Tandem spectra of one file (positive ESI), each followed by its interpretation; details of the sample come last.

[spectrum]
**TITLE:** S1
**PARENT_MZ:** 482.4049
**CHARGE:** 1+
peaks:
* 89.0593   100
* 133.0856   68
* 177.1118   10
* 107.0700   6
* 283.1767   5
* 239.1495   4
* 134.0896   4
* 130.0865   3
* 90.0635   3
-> Likely formula C25H52O7 ([M+NH4]+, ion C25H56NO7+). Class: Organooxygen compounds. Estimated probability 0.87. tR 1208 s.
Fragment ions: 107.0700: C4H11O3+
Chance of each structure for C25H52O7 [M+NH4]+: CCCCCCCCCCCCCOCCOCCOCCOCCOCCOCCO 27% | CCCCCCCCCCCC(C)OCCOCCOCCOCCOCCOCCO (in silico) 8% | not listed 65%

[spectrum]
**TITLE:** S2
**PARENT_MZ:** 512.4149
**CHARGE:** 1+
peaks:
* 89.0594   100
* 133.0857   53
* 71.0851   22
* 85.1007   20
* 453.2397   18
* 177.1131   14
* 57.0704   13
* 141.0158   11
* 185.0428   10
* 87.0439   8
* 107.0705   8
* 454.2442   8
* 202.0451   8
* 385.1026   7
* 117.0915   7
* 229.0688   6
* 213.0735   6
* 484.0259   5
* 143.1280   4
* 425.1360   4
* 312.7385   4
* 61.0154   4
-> Tentatively Dodecylheptaglycol, CCCCCCCCCCCCOCCOCCOCCOCCOCCOCCOCCO or a related isomer (C26H54O8, [M+NH4]+). Class: Organooxygen compounds. Estimated probability 0.69. tR 1185 s.
Fragment ions: 57.0704: C4H9+ | 71.0851: C5H11+ | 85.1007: C6H13+ | 87.0439: C4H7O2+ | 89.0594: C4H9O2+ | 107.0705: C4H11O3+ | 117.0915: C6H13O2+ | 133.0857: C6H13O3+
Chance of each structure for C26H54O8 [M+NH4]+: Dodecylheptaglycol, CCCCCCCCCCCCOCCOCCOCCOCCOCCOCCOCCO 69% | not listed 31%

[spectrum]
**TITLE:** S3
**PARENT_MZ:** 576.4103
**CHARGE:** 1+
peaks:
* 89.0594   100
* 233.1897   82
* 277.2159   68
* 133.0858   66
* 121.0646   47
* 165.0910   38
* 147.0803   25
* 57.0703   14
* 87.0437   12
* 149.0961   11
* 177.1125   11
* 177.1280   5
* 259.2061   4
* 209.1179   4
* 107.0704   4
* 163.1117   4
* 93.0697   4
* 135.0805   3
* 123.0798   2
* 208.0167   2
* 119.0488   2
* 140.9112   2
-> Tentatively Anapoe-X-114, CC(C)(C)CC(C)(C)c1ccc(OCCOCCOCCOCCOCCOCCOCCOCCO)cc1 (C30H54O9, [M+NH4]+). Estimated probability 0.51. tR 1123 s.
Fragment ions: 57.0703: C4H9+ | 87.0437: C4H7O2+ | 89.0594: C4H9O2+ | 121.0646: C8H9O+ | 133.0858: C6H13O3+ | 147.0803: C10H11O+ | 149.0961: C10H13O+ | 165.0910: C10H13O2+ | 177.1125: C8H17O4+ | 233.1897: C16H25O+ | 259.2061: C18H27O+ | 277.2159: C18H29O2+
Chance of each structure for C30H54O9 [M+NH4]+: Anapoe-X-114, CC(C)(C)CC(C)(C)c1ccc(OCCOCCOCCOCCOCCOCCOCCOCCO)cc1 51% | CCCCCCCCc1ccc(OCCOCCOCCOCCOCCOCCOCCOCCO)cc1 11% | not listed 38%

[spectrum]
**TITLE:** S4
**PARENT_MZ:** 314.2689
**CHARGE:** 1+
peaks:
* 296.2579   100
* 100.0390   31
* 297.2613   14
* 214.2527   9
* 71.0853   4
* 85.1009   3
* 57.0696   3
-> [M+H]+ of C18H35NO3; probably 4-oxo-4-(tetradecylamino)butanoic acid, CCCCCCCCCCCCCCNC(=O)CCC(=O)O or a near isomer. Class: Fatty Acyls. Estimated probability 0.71. tR 1181 s.
Fragment ions: 100.0390: C4H6NO2+ | 214.2527: C14H32N+ | 296.2579: C18H34NO2+ (H2O lost)
Chance of each structure for C18H35NO3 [M+H]+: 4-oxo-4-(tetradecylamino)butanoic acid, CCCCCCCCCCCCCCNC(=O)CCC(=O)O 71% | not listed 29%

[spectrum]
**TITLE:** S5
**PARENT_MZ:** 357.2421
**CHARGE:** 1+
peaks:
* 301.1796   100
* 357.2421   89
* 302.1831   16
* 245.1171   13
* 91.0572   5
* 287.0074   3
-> Likely formula C23H32O3 ([M+H]+, ion C23H33O3+). Estimated probability 0.72. tR 1225 s.
Fragment ions: 245.1171: C15H17O3+ | 301.1796: C19H25O3+ (C4H8 lost) | 357.2421: C23H33O3+ precursor

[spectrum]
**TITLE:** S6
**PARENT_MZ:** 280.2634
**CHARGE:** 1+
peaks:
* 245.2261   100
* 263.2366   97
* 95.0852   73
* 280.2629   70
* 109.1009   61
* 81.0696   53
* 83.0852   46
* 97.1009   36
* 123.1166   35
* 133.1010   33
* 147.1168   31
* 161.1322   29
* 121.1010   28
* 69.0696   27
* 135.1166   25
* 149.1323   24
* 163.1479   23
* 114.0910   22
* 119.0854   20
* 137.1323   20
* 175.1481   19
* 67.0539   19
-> Likely the lipid FA 18:2 amide (C18H33NO, [M+H]+). Estimated probability 0.78. tR 1182 s.
Fragment ions: 67.0539: C5H7+ | 69.0696: C5H9+ | 81.0696: C6H9+ | 83.0852: C6H11+ | 95.0852: C7H11+ | 97.1009: C7H13+ | 109.1009: C8H13+ | 114.0910: C6H12NO+ | 119.0854: C9H11+ | 121.1010: C9H13+ | 123.1166: C9H15+ | 133.1010: C10H13+ | 135.1166: C10H15+ | 137.1323: C10H17+ | 147.1168: C11H15+ | 149.1323: C11H17+ | 163.1479: C12H19+ | 245.2261: C18H29+ (H2O + NH3 lost) | 263.2366: C18H31O+ (NH3 lost) | 280.2629: C18H34NO+ precursor

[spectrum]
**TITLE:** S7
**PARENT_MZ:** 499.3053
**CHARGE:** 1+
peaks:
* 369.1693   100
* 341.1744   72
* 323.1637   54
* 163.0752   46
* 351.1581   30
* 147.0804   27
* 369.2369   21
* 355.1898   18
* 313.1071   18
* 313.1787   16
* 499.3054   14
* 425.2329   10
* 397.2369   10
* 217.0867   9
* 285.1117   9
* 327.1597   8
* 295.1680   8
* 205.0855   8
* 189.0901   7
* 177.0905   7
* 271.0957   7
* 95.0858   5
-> Tentative composition C30H43O6+. Estimated probability 0.65. tR 1170 s.
Fragment ions: 95.0858: C7H11+ | 147.0804: C10H11O+ | 163.0752: C10H11O2+ | 177.0905: C11H13O2+ | 189.0901: C12H13O2+ | 205.0855: C12H13O3+ | 271.0957: C16H15O4+ | 285.1117: C17H17O4+ | 295.1680: C20H23O2+ | 313.1071: C18H17O5+ | 313.1787: C20H25O3+ | 323.1637: C21H23O3+ | 327.1597: C20H23O4+ | 341.1744: C21H25O4+ | 355.1898: C22H27O4+ | 369.1693: C22H25O5+ | 397.2369: C25H33O4+ | 425.2329: C26H33O5+ (C4H10O lost) | 499.3054: C30H43O6+ precursor

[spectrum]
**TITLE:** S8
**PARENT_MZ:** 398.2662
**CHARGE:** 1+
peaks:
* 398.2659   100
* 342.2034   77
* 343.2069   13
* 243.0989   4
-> Tentative composition C23H37NNaO3+. Estimated probability 0.75. tR 1165 s.
Fragment ions: 243.0989: C13H16NaO3+ | 342.2034: C19H29NNaO3+ (C4H8 lost) | 398.2659: C23H37NNaO3+ precursor

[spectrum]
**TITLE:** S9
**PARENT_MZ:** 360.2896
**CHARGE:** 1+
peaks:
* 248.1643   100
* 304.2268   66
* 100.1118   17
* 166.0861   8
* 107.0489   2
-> Likely CC(C)(C)c1cc(CCC(=O)NC2CCCCC2)cc(C(C)(C)C)c1O (C23H37NO2, [M+H]+). Class: Benzene and substituted derivatives. Estimated probability 0.73. tR 1159 s.
Fragment ions: 100.1118: C6H14N+ (*NC1CCCCC1) | 166.0861: C9H12NO2+ | 248.1643: C15H22NO2+ | 304.2268: C19H30NO2+ (*c1cc(CCC(=O)NC2CCCCC2)cc(C(C)(C)C)c1O)
Chance of each structure for C23H37NO2 [M+H]+: CC(C)(C)c1cc(CCC(=O)NC2CCCCC2)cc(C(C)(C)C)c1O 73% | not listed 27%

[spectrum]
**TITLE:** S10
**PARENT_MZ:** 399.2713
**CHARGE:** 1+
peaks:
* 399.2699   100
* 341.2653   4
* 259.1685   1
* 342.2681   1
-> Tentative composition C20H40NaO6+. Estimated probability 0.89. tR 1188 s.
Fragment ions: 341.2653: C18H38NaO4+ (C2H2O2 lost) | 399.2699: C20H40NaO6+ precursor

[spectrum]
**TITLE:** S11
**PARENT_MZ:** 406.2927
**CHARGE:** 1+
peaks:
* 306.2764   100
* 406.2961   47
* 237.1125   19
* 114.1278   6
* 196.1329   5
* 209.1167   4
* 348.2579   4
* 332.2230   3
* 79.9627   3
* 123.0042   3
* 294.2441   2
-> Tentative composition C22H41NNaO4+. Estimated probability 0.57. tR 1158 s.
Fragment ions: 114.1278: C7H16N+ | 196.1329: C11H18NO2+ | 306.2764: C18H37NNaO+ | 406.2961: C22H41NNaO4+ precursor

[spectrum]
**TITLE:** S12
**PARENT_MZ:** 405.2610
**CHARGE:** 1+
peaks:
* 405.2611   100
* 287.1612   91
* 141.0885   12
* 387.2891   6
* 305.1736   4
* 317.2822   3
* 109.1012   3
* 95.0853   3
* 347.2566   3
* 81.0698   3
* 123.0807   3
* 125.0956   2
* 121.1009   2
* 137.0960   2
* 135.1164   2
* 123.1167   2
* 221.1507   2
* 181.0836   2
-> Tentative composition C22H38NaO5+. Estimated probability 0.69. tR 1184 s.
Fragment ions: 141.0885: C6H14NaO2+ | 287.1612: C16H24NaO3+ | 405.2611: C22H38NaO5+ precursor
Chance of each structure for C22H38O5 [M+Na]+: Unoprostone, CCCCCCCC(=O)CCC1C(O)CC(O)C1CC=CCCCC(=O)O 24% | not listed 76%

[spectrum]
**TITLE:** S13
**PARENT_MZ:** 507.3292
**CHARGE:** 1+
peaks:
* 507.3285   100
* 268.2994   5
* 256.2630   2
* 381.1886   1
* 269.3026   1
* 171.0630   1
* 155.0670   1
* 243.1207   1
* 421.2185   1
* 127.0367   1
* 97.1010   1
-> Tentative composition C27H48NaO7+. This ion alone may not settle the call. tR 1169 s.

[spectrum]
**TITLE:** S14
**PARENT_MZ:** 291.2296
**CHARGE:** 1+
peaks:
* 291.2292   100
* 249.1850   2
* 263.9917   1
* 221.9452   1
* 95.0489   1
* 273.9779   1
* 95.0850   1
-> Composition C17H32NaO2+; not identified further. This ion alone may not settle the call. tR 1139 s.

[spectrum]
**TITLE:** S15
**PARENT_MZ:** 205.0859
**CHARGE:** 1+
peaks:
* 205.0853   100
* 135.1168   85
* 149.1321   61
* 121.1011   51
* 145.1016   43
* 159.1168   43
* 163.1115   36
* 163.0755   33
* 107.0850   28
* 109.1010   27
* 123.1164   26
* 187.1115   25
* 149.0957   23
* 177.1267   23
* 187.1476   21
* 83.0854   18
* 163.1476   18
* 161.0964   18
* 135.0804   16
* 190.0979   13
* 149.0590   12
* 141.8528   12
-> Tentative composition C12H13O3+. tR 1154 s.

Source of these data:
Mass spectrometer: LTQ Orbitrap Elite
Study design: Non-targeted LC-MS/MS of the exometabolome of an Ostreopsis dinoflagellate culture. Supernatant was extracted on PPL cartridges at pH 2 and pH 8 and compared with blanks and a palytoxin standard.
Run type: blank
Project: Non-targted LC-MS/MS of Ostreopsis exometabolome from culture PPL extracts and PLTX standard
Keywords: Ostreopsis, DOM, exometabolome
Accession: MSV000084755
